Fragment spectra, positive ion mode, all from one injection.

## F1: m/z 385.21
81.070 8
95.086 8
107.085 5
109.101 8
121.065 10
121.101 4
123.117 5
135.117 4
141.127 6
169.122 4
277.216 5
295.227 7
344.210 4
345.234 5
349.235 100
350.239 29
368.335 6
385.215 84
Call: By mass alone: 109.101 C8H13+, 107.085 C8H11+, 95.086 C7H11+, 81.070 C6H9+. No formula scored well. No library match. RT 10.7 min.

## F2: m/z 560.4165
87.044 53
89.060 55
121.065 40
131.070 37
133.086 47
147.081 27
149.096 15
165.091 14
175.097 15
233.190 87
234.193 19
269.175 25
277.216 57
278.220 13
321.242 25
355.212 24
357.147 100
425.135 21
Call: By mass alone: 89.060 C4H9O2+, 87.044 C4H7O2+. Often a marker: 89.060 (polyethylene glycol unit); isomers are possible. No formula scored well. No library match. RT 10.7 min.

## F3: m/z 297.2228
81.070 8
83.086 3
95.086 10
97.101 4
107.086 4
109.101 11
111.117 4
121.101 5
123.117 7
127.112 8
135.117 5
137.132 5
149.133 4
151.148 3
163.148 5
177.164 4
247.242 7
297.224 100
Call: By mass alone: 163.148 C12H19+, 151.148 C11H19+, 149.133 C11H17+, 137.132 C10H17+, 123.117 C9H15+, 121.101 C9H13+, 111.117 C8H15+, 109.101 C8H13+, 107.086 C8H11+, 97.101 C7H13+, 95.086 C7H11+, 83.086 C6H11+, 81.070 C6H9+. No formula scored well. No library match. RT 10.8 min.

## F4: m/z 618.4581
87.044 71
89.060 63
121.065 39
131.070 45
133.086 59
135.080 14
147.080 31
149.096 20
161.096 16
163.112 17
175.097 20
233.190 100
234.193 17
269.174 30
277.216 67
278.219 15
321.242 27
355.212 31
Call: By mass alone: 89.060 C4H9O2+, 87.044 C4H7O2+. Often a marker: 89.060 (polyethylene glycol unit); isomers are possible. No formula scored well. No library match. RT 10.8 min.

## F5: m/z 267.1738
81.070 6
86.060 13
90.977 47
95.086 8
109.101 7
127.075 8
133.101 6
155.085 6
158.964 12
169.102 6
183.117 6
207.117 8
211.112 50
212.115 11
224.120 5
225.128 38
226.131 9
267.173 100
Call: By mass alone: 169.102 C13H13+, 155.085 C12H11+, 95.086 C7H11+, 81.070 C6H9+. No formula scored well. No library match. RT 10.7 min.

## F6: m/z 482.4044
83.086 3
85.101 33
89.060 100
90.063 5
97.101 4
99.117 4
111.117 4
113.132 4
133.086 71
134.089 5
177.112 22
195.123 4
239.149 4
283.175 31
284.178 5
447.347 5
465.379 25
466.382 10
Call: By mass alone: 89.060 C4H9O2+, 85.101 C6H13+. Often a marker: 89.060 (polyethylene glycol unit); isomers are possible. No formula scored well. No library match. RT 10.8 min.

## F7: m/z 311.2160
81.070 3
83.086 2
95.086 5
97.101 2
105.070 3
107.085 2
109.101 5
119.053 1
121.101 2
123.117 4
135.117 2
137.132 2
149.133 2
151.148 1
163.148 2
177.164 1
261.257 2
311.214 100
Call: By mass alone: 163.148 C12H19+, 151.148 C11H19+, 149.133 C11H17+, 137.132 C10H17+, 123.117 C9H15+, 121.101 C9H13+, 109.101 C8H13+, 107.085 C8H11+, 105.070 C8H9+, 97.101 C7H13+, 95.086 C7H11+, 83.086 C6H11+, 81.070 C6H9+. No formula scored well. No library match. RT 10.8 min.

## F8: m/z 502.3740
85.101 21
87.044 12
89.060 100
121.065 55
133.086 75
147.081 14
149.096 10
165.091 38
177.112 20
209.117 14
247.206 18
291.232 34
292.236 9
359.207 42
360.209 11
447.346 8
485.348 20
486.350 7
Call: By mass alone: 89.060 C4H9O2+, 87.044 C4H7O2+, 85.101 C6H13+. Often a marker: 89.060 (polyethylene glycol unit); isomers are possible. No formula scored well. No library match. RT 10.7 min.

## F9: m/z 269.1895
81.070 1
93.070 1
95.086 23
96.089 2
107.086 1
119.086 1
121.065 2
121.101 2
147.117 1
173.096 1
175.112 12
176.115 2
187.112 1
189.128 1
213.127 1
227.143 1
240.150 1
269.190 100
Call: By mass alone: 147.117 C11H15+, 121.101 C9H13+, 119.086 C9H11+, 95.086 C7H11+, 93.070 C7H9+, 81.070 C6H9+. No formula scored well. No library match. RT 10.8 min.

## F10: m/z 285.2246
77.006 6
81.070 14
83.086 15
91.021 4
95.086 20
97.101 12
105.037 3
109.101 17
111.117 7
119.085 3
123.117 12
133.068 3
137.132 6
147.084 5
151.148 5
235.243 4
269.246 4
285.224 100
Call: By mass alone: 151.148 C11H19+, 137.132 C10H17+, 123.117 C9H15+, 111.117 C8H15+, 109.101 C8H13+, 97.101 C7H13+, 95.086 C7H11+, 83.086 C6H11+, 81.070 C6H9+. No formula scored well. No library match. RT 10.8 min.

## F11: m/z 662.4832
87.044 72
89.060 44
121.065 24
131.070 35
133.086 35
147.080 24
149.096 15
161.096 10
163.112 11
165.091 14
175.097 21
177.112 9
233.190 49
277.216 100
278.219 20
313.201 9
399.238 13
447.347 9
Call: By mass alone: 89.060 C4H9O2+, 87.044 C4H7O2+. Often a marker: 89.060 (polyethylene glycol unit); isomers are possible. No formula scored well. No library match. RT 10.8 min.

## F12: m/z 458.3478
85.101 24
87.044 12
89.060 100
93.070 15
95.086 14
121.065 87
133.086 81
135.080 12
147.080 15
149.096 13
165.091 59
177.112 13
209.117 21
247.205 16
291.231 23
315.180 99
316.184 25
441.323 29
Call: By mass alone: 95.086 C7H11+, 93.070 C7H9+, 89.060 C4H9O2+, 87.044 C4H7O2+, 85.101 C6H13+. Often a marker: 89.060 (polyethylene glycol unit); isomers are possible. No formula scored well. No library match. RT 10.7 min.

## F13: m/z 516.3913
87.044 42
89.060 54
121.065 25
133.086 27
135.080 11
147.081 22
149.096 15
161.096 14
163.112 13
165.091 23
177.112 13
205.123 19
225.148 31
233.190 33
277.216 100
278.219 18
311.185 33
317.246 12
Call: By mass alone: 89.060 C4H9O2+, 87.044 C4H7O2+. Often a marker: 89.060 (polyethylene glycol unit); isomers are possible. No formula scored well. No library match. RT 10.7 min.

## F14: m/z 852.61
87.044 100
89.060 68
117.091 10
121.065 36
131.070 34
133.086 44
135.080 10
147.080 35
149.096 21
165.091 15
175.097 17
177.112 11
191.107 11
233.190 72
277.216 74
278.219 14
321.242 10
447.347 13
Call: By mass alone: 89.060 C4H9O2+, 87.044 C4H7O2+. Often a marker: 89.060 (polyethylene glycol unit); isomers are possible. No formula scored well. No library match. RT 10.8 min.

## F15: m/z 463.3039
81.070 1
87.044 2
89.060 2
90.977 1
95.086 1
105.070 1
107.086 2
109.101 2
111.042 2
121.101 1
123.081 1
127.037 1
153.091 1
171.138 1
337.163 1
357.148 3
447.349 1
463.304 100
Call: By mass alone: 121.101 C9H13+, 109.101 C8H13+, 107.086 C8H11+, 105.070 C8H9+, 95.086 C7H11+, 89.060 C4H9O2+, 87.044 C4H7O2+, 81.070 C6H9+. Often a marker: 89.060 (polyethylene glycol unit); isomers are possible. No formula scored well. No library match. RT 10.7 min.

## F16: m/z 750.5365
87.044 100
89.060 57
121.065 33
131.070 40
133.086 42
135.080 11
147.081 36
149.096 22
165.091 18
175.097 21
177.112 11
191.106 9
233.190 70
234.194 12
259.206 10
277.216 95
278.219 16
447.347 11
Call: By mass alone: 89.060 C4H9O2+, 87.044 C4H7O2+. Often a marker: 89.060 (polyethylene glycol unit); isomers are possible. No formula scored well. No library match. RT 10.7 min.

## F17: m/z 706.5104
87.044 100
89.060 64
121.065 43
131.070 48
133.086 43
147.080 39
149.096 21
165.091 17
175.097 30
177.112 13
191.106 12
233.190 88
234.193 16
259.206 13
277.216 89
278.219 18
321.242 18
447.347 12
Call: By mass alone: 89.060 C4H9O2+, 87.044 C4H7O2+. Often a marker: 89.060 (polyethylene glycol unit); isomers are possible. No formula scored well. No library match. RT 10.8 min.

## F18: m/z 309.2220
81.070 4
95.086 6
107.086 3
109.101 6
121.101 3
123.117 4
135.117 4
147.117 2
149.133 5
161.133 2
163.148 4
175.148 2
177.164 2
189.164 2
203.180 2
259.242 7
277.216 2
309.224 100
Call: By mass alone: 163.148 C12H19+, 161.133 C12H17+, 149.133 C11H17+, 147.117 C11H15+, 135.117 C10H15+, 123.117 C9H15+, 121.101 C9H13+, 109.101 C8H13+, 107.086 C8H11+, 95.086 C7H11+, 81.070 C6H9+. No formula scored well. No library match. RT 10.8 min.

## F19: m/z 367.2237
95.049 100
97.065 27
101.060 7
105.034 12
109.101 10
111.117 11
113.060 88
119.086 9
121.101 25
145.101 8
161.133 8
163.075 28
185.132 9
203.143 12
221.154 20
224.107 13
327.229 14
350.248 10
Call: By mass alone: 161.133 C12H17+, 145.101 C11H13+, 121.101 C9H13+, 119.086 C9H11+, 111.117 C8H15+, 109.101 C8H13+. No formula scored well. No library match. RT 10.8 min.

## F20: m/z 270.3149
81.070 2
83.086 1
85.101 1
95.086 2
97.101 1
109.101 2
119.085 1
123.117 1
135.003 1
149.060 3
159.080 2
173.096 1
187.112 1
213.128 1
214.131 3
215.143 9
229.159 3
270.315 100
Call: By mass alone: 85.101 C6H13+. No formula scored well. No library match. RT 10.7 min.

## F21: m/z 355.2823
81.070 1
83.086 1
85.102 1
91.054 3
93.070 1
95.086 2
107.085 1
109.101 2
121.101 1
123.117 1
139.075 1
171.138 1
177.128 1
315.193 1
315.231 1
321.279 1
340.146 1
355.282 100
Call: By mass alone: 123.117 C9H15+, 121.101 C9H13+, 109.101 C8H13+, 95.086 C7H11+, 93.070 C7H9+, 85.102 C6H13+, 83.086 C6H11+, 81.070 C6H9+. No formula scored well. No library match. RT 10.8 min.

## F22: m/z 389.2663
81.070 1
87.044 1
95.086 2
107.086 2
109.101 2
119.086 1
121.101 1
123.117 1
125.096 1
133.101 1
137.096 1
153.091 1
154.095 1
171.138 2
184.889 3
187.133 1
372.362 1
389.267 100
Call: By mass alone: 123.117 C9H15+, 121.101 C9H13+, 119.086 C9H11+, 109.101 C8H13+, 107.086 C8H11+, 95.086 C7H11+, 87.044 C4H7O2+, 81.070 C6H9+. No formula scored well. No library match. RT 10.8 min.

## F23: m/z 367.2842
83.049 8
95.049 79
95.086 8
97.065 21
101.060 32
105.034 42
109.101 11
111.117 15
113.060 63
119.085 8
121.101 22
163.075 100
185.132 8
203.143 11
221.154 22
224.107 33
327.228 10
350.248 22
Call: By mass alone: 121.101 C9H13+, 119.085 C9H11+, 111.117 C8H15+, 109.101 C8H13+, 95.086 C7H11+. No formula scored well. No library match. RT 10.8 min.

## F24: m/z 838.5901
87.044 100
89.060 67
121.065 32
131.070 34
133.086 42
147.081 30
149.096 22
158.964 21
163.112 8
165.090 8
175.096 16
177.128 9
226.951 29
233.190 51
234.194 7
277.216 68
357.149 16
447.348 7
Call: By mass alone: 89.060 C4H9O2+, 87.044 C4H7O2+. Often a marker: 89.060 (polyethylene glycol unit); isomers are possible. No formula scored well. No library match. RT 10.7 min.

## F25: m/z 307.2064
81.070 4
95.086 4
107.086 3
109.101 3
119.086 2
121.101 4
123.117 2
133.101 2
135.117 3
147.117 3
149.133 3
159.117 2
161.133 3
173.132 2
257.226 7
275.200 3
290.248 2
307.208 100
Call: By mass alone: 161.133 C12H17+, 159.117 C12H15+, 149.133 C11H17+, 147.117 C11H15+, 133.101 C10H13+, 123.117 C9H15+, 121.101 C9H13+, 119.086 C9H11+, 109.101 C8H13+, 107.086 C8H11+, 95.086 C7H11+, 81.070 C6H9+. No formula scored well. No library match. RT 10.7 min.

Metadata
Source given for the study: environmental samples
Acquired on: Q Exactive
Preparation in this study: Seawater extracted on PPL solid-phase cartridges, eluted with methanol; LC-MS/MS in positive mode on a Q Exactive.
Extract: PPL solid-phase extraction
Material: seawater dissolved organic matter
Method: positive mode
Project: Marine DOM Hawaii K-Bay Survey
Keywords: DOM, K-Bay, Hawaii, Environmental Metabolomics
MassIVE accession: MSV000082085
